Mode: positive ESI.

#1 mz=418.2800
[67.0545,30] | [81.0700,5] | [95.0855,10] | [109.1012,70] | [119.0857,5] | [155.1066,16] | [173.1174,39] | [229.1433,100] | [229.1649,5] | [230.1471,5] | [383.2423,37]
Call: Best ion formula, uncertain: C21H40NO7+. Elutes at 5.2 min.

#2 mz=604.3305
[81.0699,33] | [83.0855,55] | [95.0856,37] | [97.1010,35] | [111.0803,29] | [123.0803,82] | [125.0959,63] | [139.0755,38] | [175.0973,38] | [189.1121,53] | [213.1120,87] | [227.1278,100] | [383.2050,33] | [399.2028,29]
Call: Fragments with one fitting formula: 139.0755 C8H11O2+, 125.0959 C8H13O+, 123.0803 C8H11O+, 95.0856 C7H11+, 83.0855 C6H11+. Ranked ion formulas (unconfirmed): C29H50NO12+ (91% of fragment height). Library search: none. Elutes at 5.3 min.

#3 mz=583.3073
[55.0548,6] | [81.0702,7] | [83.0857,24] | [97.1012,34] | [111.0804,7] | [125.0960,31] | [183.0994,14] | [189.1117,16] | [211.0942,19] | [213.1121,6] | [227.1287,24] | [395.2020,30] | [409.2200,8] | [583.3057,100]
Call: Best ion formula, uncertain: C28H48NaO11+. Elutes at 5.3 min.

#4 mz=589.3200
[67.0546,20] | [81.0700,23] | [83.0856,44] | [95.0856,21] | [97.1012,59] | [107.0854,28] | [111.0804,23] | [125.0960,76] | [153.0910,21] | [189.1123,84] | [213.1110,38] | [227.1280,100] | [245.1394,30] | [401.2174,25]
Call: Best ion formula, uncertain: C29H49O12+. Elutes at 5.4 min.

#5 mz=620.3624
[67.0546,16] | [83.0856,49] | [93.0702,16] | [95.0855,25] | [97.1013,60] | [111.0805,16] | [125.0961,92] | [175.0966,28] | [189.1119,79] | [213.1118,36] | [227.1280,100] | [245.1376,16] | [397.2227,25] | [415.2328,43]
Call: Best ion formula, uncertain: C30H54NO12+. Elutes at 5.3 min.

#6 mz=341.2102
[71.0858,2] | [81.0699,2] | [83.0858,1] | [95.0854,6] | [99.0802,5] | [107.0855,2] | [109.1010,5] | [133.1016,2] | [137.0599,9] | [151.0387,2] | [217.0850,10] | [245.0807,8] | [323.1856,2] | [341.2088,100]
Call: Fragments with one fitting formula: 137.0599 C8H9O2+, 109.1010 C8H13+, 99.0802 C6H11O+, 95.0854 C7H11+, 81.0699 C6H9+. No confident formula. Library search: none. Elutes at 5.2 min.

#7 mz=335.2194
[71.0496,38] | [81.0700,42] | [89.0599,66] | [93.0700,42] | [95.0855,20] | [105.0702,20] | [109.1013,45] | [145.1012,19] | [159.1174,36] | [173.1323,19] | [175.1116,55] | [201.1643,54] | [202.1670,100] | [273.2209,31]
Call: Best ion formula, uncertain: C18H32NaO4+. Another ion of the same compound would help confirm this. Elutes at 5.4 min.

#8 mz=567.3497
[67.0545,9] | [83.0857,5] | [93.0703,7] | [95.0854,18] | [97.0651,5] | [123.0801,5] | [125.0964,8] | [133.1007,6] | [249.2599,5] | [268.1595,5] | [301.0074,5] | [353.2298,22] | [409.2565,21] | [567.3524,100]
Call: Fragments with one fitting formula: 133.1007 C10H13+, 125.0964 C8H13O+, 95.0854 C7H11+, 93.0703 C7H9+, 67.0545 C5H7+. No confident formula. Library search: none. Elutes at 5.2 min.

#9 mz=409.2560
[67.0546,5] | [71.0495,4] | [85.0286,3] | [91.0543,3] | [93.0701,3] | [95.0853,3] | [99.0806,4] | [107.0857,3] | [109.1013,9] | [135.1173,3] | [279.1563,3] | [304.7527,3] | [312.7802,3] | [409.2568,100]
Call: Fragments with one fitting formula: 109.1013 C8H13+, 99.0806 C6H11O+, 95.0853 C7H11+, 71.0495 C4H7O+, 67.0546 C5H7+. No confident formula. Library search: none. Elutes at 5.5 min.

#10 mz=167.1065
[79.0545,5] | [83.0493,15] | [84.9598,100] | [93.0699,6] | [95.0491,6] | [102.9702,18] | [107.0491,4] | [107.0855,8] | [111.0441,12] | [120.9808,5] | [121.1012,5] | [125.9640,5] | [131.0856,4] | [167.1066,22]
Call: Mass differences fit C4H8 to 111.0441. Composition C10H15O2+; not identified further. Some main peaks are unassigned, so the spectrum may be mixed. Elutes at 5.5 min.

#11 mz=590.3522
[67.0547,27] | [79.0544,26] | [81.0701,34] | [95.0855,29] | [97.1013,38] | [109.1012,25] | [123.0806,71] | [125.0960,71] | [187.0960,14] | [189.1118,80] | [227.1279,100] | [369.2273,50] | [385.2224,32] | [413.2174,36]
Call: Best ion formula, uncertain: C29H52NO11+. Elutes at 5.4 min.

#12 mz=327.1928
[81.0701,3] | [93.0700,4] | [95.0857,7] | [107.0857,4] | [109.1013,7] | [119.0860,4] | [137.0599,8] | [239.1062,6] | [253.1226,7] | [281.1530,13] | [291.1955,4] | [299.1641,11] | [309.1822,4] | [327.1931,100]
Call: Mass differences fit H2O to 309.1822. Best ion formula, uncertain: C19H28NaO3+. Another ion of the same compound would help confirm this. Elutes at 5.2 min.

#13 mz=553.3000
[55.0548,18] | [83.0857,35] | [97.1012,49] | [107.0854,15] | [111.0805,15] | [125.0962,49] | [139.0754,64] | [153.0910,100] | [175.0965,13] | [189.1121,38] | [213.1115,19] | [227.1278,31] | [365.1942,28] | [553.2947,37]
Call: Ranked ion formulas (unconfirmed): C29H45O10+ (95% of fragment height). Under C29H45O10+: main product ions: 153.0910 C9H13O2+, 139.0754 C8H11O2+. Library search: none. Elutes at 5.4 min.

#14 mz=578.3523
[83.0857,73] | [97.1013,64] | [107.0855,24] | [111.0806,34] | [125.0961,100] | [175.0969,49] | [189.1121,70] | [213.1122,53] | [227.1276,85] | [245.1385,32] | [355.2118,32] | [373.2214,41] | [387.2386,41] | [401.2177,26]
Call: Main product ions: 227.1276 C12H19O4+, 125.0961 C8H13O+, 83.0857 C6H11+. Best ion formula, uncertain: C28H52NO11+. Elutes at 5.3 min.

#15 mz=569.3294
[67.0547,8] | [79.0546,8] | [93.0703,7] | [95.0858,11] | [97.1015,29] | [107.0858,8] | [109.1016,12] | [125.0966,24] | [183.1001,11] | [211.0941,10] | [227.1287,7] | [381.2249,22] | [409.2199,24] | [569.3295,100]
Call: Main product ions: 409.2199 C20H34NaO7+, 125.0966 C8H13O+, 97.1015 C7H13+. Best ion formula, uncertain: C28H50NaO10+. Elutes at 5.4 min.

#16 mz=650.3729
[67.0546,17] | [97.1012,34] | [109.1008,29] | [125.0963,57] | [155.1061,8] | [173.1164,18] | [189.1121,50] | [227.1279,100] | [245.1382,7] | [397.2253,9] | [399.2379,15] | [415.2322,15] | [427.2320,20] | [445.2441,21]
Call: Peaks explained: 227.1279 C12H19O4+, 189.1121 C9H17O4+, 125.0963 C8H13O+, 97.1012 C7H13+. Best ion formula, uncertain: C31H56NO13+. Elutes at 5.4 min.

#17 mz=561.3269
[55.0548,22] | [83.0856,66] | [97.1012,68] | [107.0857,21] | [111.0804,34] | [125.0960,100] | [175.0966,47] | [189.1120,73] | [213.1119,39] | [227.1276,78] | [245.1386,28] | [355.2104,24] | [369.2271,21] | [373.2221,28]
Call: Best ion formula, uncertain: C28H49O11+. Elutes at 5.3 min.

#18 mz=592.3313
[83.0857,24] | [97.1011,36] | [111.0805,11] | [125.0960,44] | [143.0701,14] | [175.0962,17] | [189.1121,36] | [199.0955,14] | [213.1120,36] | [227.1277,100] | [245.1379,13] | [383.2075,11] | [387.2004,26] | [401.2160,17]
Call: Main product ions: 227.1277 C12H19O4+, 189.1121 C9H17O4+, 125.0960 C8H13O+, 97.1011 C7H13+. Best ion formula, uncertain: C28H50NO12+. Elutes at 5.2 min.

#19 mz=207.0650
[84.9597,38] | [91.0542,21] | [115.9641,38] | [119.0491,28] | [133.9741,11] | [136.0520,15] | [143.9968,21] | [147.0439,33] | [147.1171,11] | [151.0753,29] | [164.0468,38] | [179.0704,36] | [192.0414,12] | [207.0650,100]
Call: Mass differences fit CO to 179.0704, C2H4O2 to 147.0439. Composition C11H11O4+; not identified further. Elutes at 5.3 min.

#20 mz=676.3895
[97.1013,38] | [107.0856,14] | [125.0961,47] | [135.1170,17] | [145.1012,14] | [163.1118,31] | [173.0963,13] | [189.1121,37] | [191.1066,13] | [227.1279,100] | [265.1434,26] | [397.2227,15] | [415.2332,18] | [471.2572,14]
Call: Fragments with one fitting formula: 163.1118 C11H15O+, 135.1170 C10H15+, 125.0961 C8H13O+, 107.0856 C8H11+, 97.1013 C7H13+. Ranked ion formulas (unconfirmed): C33H58NO13+ (96% of fragment height). The first would be C33H54O13 as [M+NH4]+. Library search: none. Elutes at 5.4 min.

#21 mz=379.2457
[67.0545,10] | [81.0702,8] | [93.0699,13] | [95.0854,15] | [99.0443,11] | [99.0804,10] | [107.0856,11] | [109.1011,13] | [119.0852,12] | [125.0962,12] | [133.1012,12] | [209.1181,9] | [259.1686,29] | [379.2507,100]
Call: Fragments with one fitting formula: 133.1012 C10H13+, 119.0852 C9H11+, 109.1011 C8H13+, 95.0854 C7H11+, 93.0699 C7H9+. No confident formula. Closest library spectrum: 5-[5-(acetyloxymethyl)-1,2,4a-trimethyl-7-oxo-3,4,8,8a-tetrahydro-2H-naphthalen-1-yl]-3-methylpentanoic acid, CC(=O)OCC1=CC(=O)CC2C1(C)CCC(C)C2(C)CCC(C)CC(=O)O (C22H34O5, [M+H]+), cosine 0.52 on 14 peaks; too weak to name it. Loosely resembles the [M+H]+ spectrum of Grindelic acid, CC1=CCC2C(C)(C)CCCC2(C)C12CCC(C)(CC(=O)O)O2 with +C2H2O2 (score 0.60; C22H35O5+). Elutes at 5.3 min.

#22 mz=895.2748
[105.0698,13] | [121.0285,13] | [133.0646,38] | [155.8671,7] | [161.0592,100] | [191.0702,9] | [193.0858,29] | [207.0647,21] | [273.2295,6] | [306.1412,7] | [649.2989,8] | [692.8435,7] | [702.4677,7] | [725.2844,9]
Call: C46H48NaO17+; most likely C46H48O17 as [M+Na]+. No structure assigned. Elutes at 5.3 min.

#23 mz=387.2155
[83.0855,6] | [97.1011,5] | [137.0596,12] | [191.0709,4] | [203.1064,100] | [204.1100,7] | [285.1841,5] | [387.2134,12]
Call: Ranked ion formulas (unconfirmed): C23H31O5+ (83% of fragment height). Under C23H31O5+: fragments: 285.1841 C19H25O2+, 203.1064 C13H15O2+, 191.0709 C11H11O3+, 137.0596 C8H9O2+, 97.1011 C7H13+, 83.0855 C6H11+. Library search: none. Elutes at 5.2 min.

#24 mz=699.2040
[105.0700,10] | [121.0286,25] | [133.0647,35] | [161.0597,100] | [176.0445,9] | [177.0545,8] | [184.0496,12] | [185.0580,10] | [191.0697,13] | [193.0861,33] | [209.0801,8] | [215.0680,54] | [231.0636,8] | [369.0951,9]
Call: Tentatively COc1cc(C(O)C(COC(=O)c2ccc(O)cc2)Oc2c(OC)cc(C=CCOC(=O)c3ccc(O)cc3)cc2OC)cc(OC)c1O or a related isomer (C36H36O13, [M+Na]+). Elutes at 5.2 min.
Structure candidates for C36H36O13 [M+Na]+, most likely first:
- COc1cc(C(O)C(COC(=O)c2ccc(O)cc2)Oc2c(OC)cc(C=CCOC(=O)c3ccc(O)cc3)cc2OC)cc(OC)c1O, p=0.25
- Quiquelignan f, COc1ccc(C(O)C(COC(=O)c2ccc(O)cc2)Oc2c(OC)cc(C=CCOC(=O)c3ccc(O)cc3)cc2OC)c(OC)c1O, p=0.10
- something else, p=0.65

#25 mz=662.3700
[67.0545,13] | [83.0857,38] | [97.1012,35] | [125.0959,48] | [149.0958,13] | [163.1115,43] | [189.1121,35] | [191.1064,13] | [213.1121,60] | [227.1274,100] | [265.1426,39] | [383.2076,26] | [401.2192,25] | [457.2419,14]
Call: Best ion formula, uncertain: C32H56NO13+. Elutes at 5.3 min.

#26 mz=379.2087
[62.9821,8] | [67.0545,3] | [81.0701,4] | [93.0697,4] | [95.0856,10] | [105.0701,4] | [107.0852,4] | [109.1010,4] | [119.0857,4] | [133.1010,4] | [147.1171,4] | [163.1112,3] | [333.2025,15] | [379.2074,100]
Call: Best ion formula, uncertain: C19H32NaO6+. Elutes at 5.2 min.

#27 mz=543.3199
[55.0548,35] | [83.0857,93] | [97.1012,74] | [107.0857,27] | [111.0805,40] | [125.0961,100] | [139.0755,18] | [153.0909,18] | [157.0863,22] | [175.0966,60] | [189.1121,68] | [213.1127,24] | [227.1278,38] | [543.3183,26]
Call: Fragments with one fitting formula: 125.0961 C8H13O+, 111.0805 C7H11O+, 97.1012 C7H13+, 83.0857 C6H11+, 55.0548 C4H7+. Ranked ion formulas (unconfirmed): C34H43N2O4+ (97% of fragment height); C27H48N2O7P+ (100% of fragment height). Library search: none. Elutes at 5.3 min.

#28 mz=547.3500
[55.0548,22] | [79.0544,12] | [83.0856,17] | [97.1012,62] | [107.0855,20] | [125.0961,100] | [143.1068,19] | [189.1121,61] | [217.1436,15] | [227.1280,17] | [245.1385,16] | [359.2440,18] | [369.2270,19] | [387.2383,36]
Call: Fragments with one fitting formula: 143.1068 C8H15O2+, 125.0961 C8H13O+, 107.0855 C8H11+, 97.1012 C7H13+, 55.0548 C4H7+. No confident formula. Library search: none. Elutes at 5.4 min.

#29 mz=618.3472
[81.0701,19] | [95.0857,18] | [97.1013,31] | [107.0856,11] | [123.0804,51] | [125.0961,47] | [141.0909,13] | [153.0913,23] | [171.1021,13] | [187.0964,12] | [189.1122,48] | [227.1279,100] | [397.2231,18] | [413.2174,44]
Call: Fragments with one fitting formula: 153.0913 C9H13O2+, 125.0961 C8H13O+, 123.0804 C8H11O+, 97.1013 C7H13+, 81.0701 C6H9+. Ranked ion formulas (unconfirmed): C30H52NO12+ (97% of fragment height). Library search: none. Elutes at 5.5 min.

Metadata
Mass spectrometer: Q Exactive
Preparation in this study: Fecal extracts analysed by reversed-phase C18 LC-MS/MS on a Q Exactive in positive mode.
Run type: medium control
Study: ONR Primary - Rat - fecal
Tags: ONR, Stool, metabolomics, sleep, GNPS
